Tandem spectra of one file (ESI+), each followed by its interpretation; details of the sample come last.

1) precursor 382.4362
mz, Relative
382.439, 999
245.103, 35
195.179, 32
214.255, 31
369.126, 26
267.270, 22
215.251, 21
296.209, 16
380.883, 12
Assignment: Tentative composition C26H56N+. A better scan would help confirm this. tR 470 s.

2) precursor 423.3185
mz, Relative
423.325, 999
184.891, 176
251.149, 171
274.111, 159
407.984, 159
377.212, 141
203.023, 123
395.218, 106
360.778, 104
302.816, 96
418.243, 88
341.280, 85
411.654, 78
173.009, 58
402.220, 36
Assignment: Tentative composition C27H44NaO2+. This ion alone may not settle the call. Much of the strong signal is not assigned to this ion. tR 489 s.

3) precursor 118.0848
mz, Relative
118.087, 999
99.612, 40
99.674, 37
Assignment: Tentative composition C5H12NO2+. Possibly formed in the source. tR 518 s.

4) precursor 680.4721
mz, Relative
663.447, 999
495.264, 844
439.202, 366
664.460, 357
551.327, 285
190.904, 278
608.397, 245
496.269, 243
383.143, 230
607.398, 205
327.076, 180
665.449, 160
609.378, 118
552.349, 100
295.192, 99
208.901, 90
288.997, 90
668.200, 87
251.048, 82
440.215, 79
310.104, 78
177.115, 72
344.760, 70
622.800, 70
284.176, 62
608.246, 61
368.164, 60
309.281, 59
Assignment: Tentative composition C42H67NO4P+. This ion alone may not settle the call. (p = 0.60). tR 539 s.
Peak assignments: 327.076: C18H16O4P+ | 383.143: C22H24O4P+ | 439.202: C26H32O4P+ | 495.264: C30H40O4P+ | 551.327: C34H48O4P+ | 607.398: C38H56O4P+ (C4H11N lost) | 663.447: C42H64O4P+ (NH3 lost)

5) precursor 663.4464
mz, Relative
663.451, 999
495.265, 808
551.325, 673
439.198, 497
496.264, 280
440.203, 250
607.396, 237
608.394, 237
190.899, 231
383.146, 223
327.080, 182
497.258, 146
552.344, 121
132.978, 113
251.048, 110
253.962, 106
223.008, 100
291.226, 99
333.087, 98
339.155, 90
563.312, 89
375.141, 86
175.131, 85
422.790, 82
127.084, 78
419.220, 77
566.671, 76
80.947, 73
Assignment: Tentative composition C42H64O4P+. A better scan would help confirm this. tR 539 s.

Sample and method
Organism or sample type: Homo sapiens
MS platform: maXis
Study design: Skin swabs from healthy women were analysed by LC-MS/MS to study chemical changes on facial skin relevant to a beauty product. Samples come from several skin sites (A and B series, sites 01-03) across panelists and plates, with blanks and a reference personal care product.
Sample: method: C18 reverse phase, ESI positive, maXis; clinical group: healthy; extract: ethanol-water 1:1; material: facial skin swab
Dataset: Shiseido skin samples
